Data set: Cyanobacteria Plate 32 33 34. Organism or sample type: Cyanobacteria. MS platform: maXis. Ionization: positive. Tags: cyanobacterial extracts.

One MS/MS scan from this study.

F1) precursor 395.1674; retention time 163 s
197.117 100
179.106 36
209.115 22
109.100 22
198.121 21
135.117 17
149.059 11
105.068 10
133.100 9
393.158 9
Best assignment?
Fragments with one fitting formula: 135.117 C10H15+.
